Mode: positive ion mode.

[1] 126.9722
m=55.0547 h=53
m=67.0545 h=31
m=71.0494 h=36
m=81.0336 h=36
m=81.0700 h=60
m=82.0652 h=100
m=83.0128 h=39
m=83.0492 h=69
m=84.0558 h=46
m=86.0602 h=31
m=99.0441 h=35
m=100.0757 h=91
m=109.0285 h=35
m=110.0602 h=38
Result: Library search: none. No confident formula. Elutes at 0.0 min.

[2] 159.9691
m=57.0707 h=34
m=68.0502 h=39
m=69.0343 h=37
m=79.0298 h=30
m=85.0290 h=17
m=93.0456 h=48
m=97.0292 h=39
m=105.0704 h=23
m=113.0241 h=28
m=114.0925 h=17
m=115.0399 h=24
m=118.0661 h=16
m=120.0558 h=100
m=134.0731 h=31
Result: Reads as inorganic or metal-containing ion. This scan alone may not settle the call. Elutes at 0.1 min.

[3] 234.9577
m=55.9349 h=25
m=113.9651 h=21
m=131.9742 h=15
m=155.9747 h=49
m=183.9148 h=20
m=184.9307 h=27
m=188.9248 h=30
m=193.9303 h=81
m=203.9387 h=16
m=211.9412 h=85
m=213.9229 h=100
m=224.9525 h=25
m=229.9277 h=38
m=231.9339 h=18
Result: Reads as inorganic or metal-containing ion. Elutes at 0.2 min.

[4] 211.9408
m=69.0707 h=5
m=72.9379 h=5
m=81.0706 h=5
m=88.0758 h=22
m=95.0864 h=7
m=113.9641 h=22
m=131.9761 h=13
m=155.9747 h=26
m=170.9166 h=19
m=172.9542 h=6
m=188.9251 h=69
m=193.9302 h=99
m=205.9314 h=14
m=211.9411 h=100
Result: Reads as inorganic or metal-containing ion. Elutes at 0.2 min.

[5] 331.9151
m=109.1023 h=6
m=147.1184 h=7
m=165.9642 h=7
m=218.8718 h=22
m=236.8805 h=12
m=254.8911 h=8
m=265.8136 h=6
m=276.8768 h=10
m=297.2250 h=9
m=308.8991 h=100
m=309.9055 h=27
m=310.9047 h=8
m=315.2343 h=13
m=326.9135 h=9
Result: Reads as inorganic or metal-containing ion. Elutes at 0.2 min.

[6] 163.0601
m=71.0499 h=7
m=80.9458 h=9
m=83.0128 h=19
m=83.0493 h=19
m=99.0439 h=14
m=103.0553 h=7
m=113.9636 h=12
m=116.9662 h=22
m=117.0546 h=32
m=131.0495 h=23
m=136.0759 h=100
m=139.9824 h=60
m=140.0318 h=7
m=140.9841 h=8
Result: Composition C6H11O5+; not identified further. Much of the strong signal is not assigned to this ion. Elutes at 2.7 min.

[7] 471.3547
m=70.0653 h=6 = C4H8N+
m=72.0810 h=5 = C4H10N+
m=86.0964 h=100 = C5H12N+
m=95.0856 h=6 = C7H11+
m=107.0856 h=6 = C8H11+
m=121.1012 h=5 = C9H13+
m=180.1019 h=93 = C10H14NO2+
m=181.1055 h=12
m=199.1805 h=31 = C11H23N2O+
m=227.1752 h=32 = C12H23N2O2+
m=245.1857 h=21 = C12H25N2O3+
m=303.1696 h=22
m=347.1603 h=20
m=348.1652 h=6
Result: Ion C24H47N4O5+, likely [M+H]+ of C24H46N4O5; structure open. Elutes at 3.2 min.

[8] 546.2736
m=60.0448 h=47
m=86.0966 h=24
m=105.0335 h=45 = C7H5O+
m=107.0490 h=21 = C7H7O+
m=109.1013 h=15 = C8H13+
m=267.0867 h=14 = C13H15O6+
m=299.1745 h=100 = C15H25NO5+•
m=335.2352 h=17 = C24H31O+
m=353.2472 h=42 = C24H33O2+
m=371.2577 h=91 = C24H35O3+
m=372.2611 h=26
m=379.2982 h=19
m=397.3098 h=78
m=415.3210 h=38
Result: Ion formula probably C26H44NO9S+. Elutes at 3.8 min.

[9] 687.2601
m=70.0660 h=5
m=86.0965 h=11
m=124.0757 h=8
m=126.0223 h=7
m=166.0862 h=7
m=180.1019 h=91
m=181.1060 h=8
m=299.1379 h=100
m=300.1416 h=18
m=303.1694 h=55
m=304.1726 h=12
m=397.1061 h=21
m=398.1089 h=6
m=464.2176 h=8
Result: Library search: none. No confident formula. By mass alone: 86.0965 C5H12N+, 70.0660 C4H8N+. Elutes at 3.8 min.

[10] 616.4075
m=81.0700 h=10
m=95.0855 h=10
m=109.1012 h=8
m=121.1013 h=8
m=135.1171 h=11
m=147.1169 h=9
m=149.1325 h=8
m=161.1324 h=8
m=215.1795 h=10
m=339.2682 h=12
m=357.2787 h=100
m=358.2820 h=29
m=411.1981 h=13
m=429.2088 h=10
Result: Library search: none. No confident formula. By mass alone: 161.1324 C12H17+, 149.1325 C11H17+, 147.1169 C11H15+, 135.1171 C10H15+, 121.1013 C9H13+, 109.1012 C8H13+, 95.0855 C7H11+, 81.0700 C6H9+. Elutes at 5.0 min.

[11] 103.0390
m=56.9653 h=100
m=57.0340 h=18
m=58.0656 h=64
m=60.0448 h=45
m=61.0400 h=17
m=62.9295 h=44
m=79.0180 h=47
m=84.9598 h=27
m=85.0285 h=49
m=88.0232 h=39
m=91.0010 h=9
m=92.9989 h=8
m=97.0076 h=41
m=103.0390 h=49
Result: Ion formula probably C4H7O3+. Much of the strong signal is not assigned to this ion. Elutes at 8.9 min.

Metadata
Source: Mus musculus
Instrument: Q-Exactive
Study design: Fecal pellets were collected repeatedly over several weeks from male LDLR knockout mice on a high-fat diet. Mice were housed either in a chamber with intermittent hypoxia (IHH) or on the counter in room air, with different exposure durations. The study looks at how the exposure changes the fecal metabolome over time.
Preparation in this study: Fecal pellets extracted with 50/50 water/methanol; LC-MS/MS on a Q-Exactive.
Time: collection 9
Extract: 50/50 water/methanol
Setting: In chamber
Genotype: LDLR knockout
Medium: high-fat diet
Dose: 8 weeks
Latitude and longitude as deposited: 32.84 N, 117.26 W
Cage: 1
Material: feces
Treatment: intermittent hypoxia (IHH)
Project: Mouse Fecal Metabolites
Tags: Mouse, Fecal, Feces
Accession: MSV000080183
